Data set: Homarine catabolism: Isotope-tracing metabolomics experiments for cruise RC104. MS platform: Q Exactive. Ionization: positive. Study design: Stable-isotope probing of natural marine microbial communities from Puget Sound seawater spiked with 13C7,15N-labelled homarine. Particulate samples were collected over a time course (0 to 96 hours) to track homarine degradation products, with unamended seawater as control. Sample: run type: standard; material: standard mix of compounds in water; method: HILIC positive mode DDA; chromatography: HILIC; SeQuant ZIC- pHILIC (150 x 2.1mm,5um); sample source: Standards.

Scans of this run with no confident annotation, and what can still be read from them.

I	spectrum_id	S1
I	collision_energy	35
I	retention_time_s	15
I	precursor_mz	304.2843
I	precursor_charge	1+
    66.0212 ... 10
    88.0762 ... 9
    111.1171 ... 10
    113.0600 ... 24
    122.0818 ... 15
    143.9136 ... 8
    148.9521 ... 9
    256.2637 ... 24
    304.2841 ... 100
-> Tentative composition C17H38NO3+. The call may need more than this one scan. Confidence 0.79.
Annotated peaks: 88.0762 C4H10NO+; 111.1171 C8H15+ (loss of C9H23NO3); 113.0600 C6H9O2+ (loss of C11H29NO); 122.0818 C4H12NO3+ (loss of C13H26); 256.2637 C16H34NO+ (loss of CH4O2); 304.2841 C17H38NO3+ precursor

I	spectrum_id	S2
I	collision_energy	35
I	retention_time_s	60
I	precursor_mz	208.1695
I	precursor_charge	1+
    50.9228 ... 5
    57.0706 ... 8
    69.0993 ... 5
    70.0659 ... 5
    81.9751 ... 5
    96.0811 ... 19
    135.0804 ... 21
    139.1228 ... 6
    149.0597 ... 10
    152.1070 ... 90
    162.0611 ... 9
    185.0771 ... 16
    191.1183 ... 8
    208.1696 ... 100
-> The ion is C13H22NO+. A better scan would help confirm this. Confidence 0.96.
Annotated peaks: 57.0706 C4H9+ (loss of C9H13NO); 70.0659 C4H8N+ (loss of C9H14O); 96.0811 C6H10N+ (loss of C7H12O); 135.0804 C9H11O+ (loss of C4H11N); 152.1070 C9H14NO+ (loss of C4H8); 208.1696 C13H22NO+ precursor

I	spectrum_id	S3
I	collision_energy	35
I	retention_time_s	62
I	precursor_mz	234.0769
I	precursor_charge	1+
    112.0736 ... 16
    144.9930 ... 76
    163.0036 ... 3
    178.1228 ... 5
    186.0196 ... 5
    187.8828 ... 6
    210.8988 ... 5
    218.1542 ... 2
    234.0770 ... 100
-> [M+Na]+ of C7H17NO4S; best candidate, uncertain: C[N+](C)(CCO)CCCS(=O)(=O)[O-]. Class: Organic sulfonic acids and derivatives. Confidence 0.54.
Annotated peaks: 112.0736 C4H11NNaO+ (loss of C3H6O3S); 144.9930 C3H6NaO3S+ (loss of C4H11NO); 163.0036 C3H8NaO4S+ (loss of C4H9N); 234.0770 C7H17NNaO4S+ precursor
Ranked candidates for C7H17NO4S [M+Na]+: C[N+](C)(CCO)CCCS(=O)(=O)[O-] 0.54; none of these 0.46

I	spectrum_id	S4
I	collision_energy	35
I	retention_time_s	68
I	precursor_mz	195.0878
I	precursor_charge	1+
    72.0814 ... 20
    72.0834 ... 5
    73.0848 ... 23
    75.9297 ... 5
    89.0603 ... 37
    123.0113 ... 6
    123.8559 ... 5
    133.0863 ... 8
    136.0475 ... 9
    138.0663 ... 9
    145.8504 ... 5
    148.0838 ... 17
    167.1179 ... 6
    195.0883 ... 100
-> Tentative composition C7H16NO3S+. What was isolated is the M+1 isotope of that ion. The spectrum may be mixed.

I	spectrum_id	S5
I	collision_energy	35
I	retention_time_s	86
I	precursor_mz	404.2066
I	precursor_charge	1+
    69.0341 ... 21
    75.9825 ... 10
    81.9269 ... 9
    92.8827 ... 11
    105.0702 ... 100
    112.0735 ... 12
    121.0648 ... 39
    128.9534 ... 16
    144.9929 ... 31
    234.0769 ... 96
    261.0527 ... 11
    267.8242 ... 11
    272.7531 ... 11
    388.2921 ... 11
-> Fragments with one fitting formula: 121.0648 C8H9O+, 105.0702 C8H9+, 69.0341 C4H5O+. No confident formula. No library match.

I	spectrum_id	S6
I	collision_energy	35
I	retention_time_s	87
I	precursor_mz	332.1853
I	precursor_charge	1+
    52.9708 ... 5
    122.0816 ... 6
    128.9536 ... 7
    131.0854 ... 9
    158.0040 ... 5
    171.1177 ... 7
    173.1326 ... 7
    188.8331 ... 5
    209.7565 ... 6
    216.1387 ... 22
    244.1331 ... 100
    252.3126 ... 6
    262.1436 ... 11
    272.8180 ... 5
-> Tentative composition C19H26NO4+. Confidence 0.78.
Annotated peaks: 122.0816 C4H12NO3+; 131.0854 C10H11+; 171.1177 C13H15+ (loss of C6H11NO4); 173.1326 C13H17+ (loss of C6H9NO4); 216.1387 C14H18NO+ (loss of C5H8O3); 244.1331 C15H18NO2+ (loss of C4H8O2); 262.1436 C15H20NO3+ (loss of C4H6O)

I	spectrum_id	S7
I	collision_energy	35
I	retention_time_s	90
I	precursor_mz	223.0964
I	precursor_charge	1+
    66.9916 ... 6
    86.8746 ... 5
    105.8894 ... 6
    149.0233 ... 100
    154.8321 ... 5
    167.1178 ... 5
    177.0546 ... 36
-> [M+H]+ of C12H14O4; best candidate, uncertain: Diethyl phthalate, CCOC(=O)c1ccccc1C(=O)OCC. Confidence 0.56.
Annotated peaks: 149.0233 C8H5O3+ (loss of C4H10O); 177.0546 C10H9O3+ (loss of C2H6O)
Ranked candidates for C12H14O4 [M+H]+: Diethyl phthalate, CCOC(=O)c1ccccc1C(=O)OCC 0.56; none of these 0.44

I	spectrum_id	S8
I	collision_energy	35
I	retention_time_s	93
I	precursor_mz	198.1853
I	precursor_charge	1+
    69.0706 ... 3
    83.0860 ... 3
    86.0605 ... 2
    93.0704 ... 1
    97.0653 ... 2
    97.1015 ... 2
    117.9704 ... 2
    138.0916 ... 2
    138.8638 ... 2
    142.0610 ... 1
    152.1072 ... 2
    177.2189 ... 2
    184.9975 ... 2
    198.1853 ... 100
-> Tentatively Azacyclotridecan-2-one, O=C1CCCCCCCCCCCN1 or a related isomer (C12H23NO, [M+H]+). The spectrum may be mixed.

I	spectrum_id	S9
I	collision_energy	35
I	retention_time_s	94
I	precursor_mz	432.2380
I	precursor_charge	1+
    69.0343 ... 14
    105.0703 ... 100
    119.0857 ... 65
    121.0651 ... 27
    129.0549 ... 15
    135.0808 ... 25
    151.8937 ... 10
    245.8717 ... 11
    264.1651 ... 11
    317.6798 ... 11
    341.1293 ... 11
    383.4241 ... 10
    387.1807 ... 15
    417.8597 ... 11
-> Tentative composition C24H34NO6+. Confidence 0.55.
Annotated peaks: 69.0343 C4H5O+; 105.0703 C8H9+; 119.0857 C9H11+; 121.0651 C8H9O+; 129.0549 C6H9O3+; 135.0808 C9H11O+; 387.1807 C22H27O6+ (loss of C2H7N)

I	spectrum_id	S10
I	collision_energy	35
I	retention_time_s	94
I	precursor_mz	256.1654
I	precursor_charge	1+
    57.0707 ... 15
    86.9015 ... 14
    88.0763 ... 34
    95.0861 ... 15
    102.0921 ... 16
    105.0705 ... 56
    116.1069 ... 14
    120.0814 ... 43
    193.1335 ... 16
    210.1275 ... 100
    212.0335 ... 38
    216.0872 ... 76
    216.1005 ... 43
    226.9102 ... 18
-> The ion is C12H22N3O3+. This ion alone may not settle the call. The spectrum may be mixed.

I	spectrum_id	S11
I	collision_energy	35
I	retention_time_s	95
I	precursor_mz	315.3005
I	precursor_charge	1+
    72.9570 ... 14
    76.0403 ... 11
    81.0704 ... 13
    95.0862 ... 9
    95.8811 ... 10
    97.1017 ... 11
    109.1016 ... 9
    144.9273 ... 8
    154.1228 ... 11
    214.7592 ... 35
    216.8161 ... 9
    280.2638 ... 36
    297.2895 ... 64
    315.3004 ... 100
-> Tentative composition C18H39N2O2+.

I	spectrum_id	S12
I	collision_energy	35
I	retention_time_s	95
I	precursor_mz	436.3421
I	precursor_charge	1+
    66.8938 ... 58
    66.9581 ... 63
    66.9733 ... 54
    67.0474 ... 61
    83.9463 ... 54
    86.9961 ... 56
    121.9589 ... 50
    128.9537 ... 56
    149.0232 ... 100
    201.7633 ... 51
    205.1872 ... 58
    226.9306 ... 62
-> Tentative composition C26H46NO4+. Much of the strong signal is not assigned to this ion.

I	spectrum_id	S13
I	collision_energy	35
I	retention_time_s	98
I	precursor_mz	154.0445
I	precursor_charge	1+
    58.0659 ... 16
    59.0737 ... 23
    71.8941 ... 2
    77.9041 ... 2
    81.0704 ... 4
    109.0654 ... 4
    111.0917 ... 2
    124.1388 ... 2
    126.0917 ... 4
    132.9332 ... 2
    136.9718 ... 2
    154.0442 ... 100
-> Fragments with one fitting formula: 109.0654 C7H9O+, 81.0704 C6H9+. No confident formula. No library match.

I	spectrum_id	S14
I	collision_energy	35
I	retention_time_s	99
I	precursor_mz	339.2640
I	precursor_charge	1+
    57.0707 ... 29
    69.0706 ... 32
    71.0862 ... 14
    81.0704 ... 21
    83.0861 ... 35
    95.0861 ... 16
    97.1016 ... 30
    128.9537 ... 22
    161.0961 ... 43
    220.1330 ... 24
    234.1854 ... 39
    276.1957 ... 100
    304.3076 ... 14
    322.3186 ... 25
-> Fragments with one fitting formula: 161.0961 C11H13O+, 97.1016 C7H13+, 95.0861 C7H11+, 83.0861 C6H11+, 81.0704 C6H9+, 71.0862 C5H11+. No confident formula. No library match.

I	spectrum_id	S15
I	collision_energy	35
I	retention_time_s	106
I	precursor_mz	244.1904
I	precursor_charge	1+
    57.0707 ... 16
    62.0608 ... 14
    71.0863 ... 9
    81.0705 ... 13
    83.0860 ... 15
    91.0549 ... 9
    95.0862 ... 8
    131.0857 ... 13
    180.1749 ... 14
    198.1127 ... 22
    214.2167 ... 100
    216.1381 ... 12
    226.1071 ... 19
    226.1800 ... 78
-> The ion is C13H26NO3+. Confidence 0.92.
Annotated peaks: 57.0707 C4H9+ (loss of C9H17NO3); 62.0608 C2H8NO+ (loss of C11H18O2); 71.0863 C5H11+ (loss of C8H15NO3); 81.0705 C6H9+ (loss of C7H17NO3); 83.0860 C6H11+ (loss of C7H15NO3); 91.0549 C7H7+ (loss of C6H19NO3); 95.0862 C7H11+ (loss of C6H15NO3); 131.0857 C10H11+ (loss of C3H15NO3); 180.1749 C12H22N+ (loss of CH2O2 + H2O); 226.1800 C13H24NO2+ (loss of H2O)

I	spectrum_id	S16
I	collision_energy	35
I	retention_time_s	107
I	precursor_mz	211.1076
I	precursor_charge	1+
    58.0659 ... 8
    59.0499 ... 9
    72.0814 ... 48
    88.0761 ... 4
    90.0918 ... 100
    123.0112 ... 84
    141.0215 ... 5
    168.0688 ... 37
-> Fragments with one fitting formula: 90.0918 C4H12NO+, 72.0814 C4H10N+. No confident formula. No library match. The spectrum may be mixed.

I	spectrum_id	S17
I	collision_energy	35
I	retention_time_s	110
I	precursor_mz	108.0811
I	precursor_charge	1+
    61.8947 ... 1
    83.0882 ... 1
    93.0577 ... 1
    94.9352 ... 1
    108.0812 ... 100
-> Tentative composition C7H10N+.

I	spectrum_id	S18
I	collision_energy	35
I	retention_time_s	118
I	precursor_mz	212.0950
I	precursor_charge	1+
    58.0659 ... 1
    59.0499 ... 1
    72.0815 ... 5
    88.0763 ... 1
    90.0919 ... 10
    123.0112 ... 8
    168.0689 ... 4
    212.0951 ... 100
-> The ion is C7H18NO4S+. Class: Organic sulfonic acids and derivatives. Confidence 1.00.
Annotated peaks: 58.0659 C3H8N+ (loss of C4H10O4S); 59.0499 C3H7O+ (loss of C4H11NO3S); 72.0815 C4H10N+ (loss of C3H8O4S); 88.0763 C4H10NO+ (loss of C3H8O3S); 90.0919 C4H12NO+ (loss of C3H6O3S); 123.0112 C3H7O3S+ (loss of C4H11NO); 168.0689 C5H14NO3S+ (loss of C2H4O); 212.0951 C7H18NO4S+ precursor
Ranked candidates for C7H17NO4S [M+H]+: C[N+](C)(CCO)CCCS(=O)(=O)[O-] 0.30; none of these 0.70

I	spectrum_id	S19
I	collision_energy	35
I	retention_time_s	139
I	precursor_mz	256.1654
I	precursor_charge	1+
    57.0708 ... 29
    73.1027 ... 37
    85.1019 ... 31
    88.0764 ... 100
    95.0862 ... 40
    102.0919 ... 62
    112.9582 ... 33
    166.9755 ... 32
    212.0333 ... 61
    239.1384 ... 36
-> Tentative composition C12H22N3O3+. Confidence 0.87.
Annotated peaks: 57.0708 C4H9+ (loss of C8H13N3O3); 85.1019 C6H13+ (loss of C6H9N3O3); 88.0764 C4H10NO+ (loss of C8H12N2O2); 95.0862 C7H11+ (loss of C5H11N3O3); 102.0919 C5H12NO+ (loss of C7H10N2O2)

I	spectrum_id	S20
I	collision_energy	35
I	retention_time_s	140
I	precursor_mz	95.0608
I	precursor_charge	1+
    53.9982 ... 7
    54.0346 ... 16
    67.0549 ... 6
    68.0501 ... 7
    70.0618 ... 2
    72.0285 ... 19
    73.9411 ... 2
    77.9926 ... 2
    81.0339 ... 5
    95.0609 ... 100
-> Neutral losses: HCN to 68.0501. Fragments with one fitting formula: 68.0501 C4H6N+. No confident formula. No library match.

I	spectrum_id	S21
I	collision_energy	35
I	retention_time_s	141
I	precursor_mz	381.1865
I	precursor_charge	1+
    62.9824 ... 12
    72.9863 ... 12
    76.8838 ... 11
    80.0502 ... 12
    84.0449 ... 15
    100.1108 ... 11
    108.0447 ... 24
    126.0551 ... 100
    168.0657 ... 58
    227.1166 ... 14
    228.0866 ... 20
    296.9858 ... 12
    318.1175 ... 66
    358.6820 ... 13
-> Fragments with one fitting formula: 168.0657 C8H10NO3+, 126.0551 C6H8NO2+, 108.0447 C6H6NO+, 84.0449 C4H6NO+. No confident formula. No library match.

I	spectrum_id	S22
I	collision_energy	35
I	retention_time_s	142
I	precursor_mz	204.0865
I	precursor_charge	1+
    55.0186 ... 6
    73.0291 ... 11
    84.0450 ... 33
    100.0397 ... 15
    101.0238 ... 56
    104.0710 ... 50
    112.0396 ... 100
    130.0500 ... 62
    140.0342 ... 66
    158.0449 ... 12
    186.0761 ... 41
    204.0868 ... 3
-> Tentatively 4-[(2-ethoxy-2-oxoethyl)amino]-4-oxobutanoic acid, CCOC(=O)CNC(=O)CCC(=O)O or a related isomer (C8H13NO5, [M+H]+). Class: Carboxylic acids and derivatives. Confidence 0.51.
Annotated peaks: 55.0186 C3H3O+ (loss of C5H11NO4); 73.0291 C3H5O2+ (loss of C5H9NO3); 84.0450 C4H6NO+ (loss of C4H8O4); 100.0397 C4H6NO2+ (loss of C4H8O3); 101.0238 C4H5O3+ (loss of C4H9NO2); 104.0710 C4H10NO2+ (loss of C4H4O3); 112.0396 C5H6NO2+ (loss of C3H8O3); 130.0500 C5H8NO3+ (loss of C3H6O2); 140.0342 C6H6NO3+ (loss of C2H8O2); 158.0449 C6H8NO4+ (loss of C2H6O); 186.0761 C8H12NO4+ (loss of H2O); 204.0868 C8H14NO5+ precursor
Ranked candidates for C8H13NO5 [M+H]+: 4-[(2-ethoxy-2-oxoethyl)amino]-4-oxobutanoic acid, CCOC(=O)CNC(=O)CCC(=O)O 0.33; none of these 0.67

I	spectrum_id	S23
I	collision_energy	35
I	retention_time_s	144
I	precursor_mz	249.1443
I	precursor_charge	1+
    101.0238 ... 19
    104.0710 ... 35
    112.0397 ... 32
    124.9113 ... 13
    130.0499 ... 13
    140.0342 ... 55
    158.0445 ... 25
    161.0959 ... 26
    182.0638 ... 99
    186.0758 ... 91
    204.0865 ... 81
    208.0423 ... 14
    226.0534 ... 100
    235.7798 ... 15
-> Neutral losses: C2H7N to 204.0865. Fragments with one fitting formula: 130.0499 C5H8NO3+, 104.0710 C4H10NO2+, 101.0238 C4H5O3+. No confident formula. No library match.

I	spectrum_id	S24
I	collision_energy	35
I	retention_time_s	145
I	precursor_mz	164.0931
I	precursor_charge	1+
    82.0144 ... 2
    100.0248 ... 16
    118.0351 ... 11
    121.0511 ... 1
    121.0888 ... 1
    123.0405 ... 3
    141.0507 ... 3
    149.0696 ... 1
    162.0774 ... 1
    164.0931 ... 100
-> The ion is C7H10N5+. The spectrum may be mixed.

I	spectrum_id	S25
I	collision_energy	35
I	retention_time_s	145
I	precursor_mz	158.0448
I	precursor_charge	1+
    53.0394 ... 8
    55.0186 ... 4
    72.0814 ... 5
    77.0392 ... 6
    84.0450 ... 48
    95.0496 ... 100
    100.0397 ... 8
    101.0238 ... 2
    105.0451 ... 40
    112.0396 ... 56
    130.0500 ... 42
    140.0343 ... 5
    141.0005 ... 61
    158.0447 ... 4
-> The ion is C6H8NO4+.

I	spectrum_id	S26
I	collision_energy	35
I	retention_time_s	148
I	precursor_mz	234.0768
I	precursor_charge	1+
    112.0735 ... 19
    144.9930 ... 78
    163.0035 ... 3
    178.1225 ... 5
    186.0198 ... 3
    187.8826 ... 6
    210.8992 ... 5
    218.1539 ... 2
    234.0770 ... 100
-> [M+Na]+ of C7H17NO4S; best candidate, uncertain: C[N+](C)(CCO)CCCS(=O)(=O)[O-]. Class: Organic sulfonic acids and derivatives. Confidence 0.54.
Annotated peaks: 112.0735 C4H11NNaO+ (loss of C3H6O3S); 144.9930 C3H6NaO3S+ (loss of C4H11NO); 234.0770 C7H17NNaO4S+ precursor
Ranked candidates for C7H17NO4S [M+Na]+: C[N+](C)(CCO)CCCS(=O)(=O)[O-] 0.54; none of these 0.46

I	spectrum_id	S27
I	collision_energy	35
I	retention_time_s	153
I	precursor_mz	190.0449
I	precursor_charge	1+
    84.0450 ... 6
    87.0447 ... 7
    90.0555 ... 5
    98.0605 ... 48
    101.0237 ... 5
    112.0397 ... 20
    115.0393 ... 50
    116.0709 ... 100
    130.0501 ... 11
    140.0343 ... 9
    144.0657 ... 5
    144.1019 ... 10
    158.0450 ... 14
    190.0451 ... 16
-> Fragments with one fitting formula: 112.0397 C5H6NO2+. No confident formula. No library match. The spectrum may be mixed.

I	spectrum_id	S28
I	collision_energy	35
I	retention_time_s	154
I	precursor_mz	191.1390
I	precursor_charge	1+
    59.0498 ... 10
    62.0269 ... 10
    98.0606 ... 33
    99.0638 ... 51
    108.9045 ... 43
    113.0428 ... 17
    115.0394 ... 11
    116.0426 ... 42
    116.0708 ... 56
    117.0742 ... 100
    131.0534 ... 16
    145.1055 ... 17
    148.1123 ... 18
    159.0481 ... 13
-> Tentative composition C8H19N2O3+. This ion alone may not settle the call. Much of the strong signal is not assigned to this ion. The spectrum may be mixed.

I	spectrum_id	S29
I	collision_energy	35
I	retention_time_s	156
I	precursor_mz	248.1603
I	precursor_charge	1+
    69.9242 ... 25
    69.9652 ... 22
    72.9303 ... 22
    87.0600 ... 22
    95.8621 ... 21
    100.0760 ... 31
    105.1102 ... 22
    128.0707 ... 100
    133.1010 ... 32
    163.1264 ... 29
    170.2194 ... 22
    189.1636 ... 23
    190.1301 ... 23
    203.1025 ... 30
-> Neutral losses: C2H7N to 203.1025. Fragments with one fitting formula: 128.0707 C6H10NO2+, 100.0760 C5H10NO+. No confident formula. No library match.
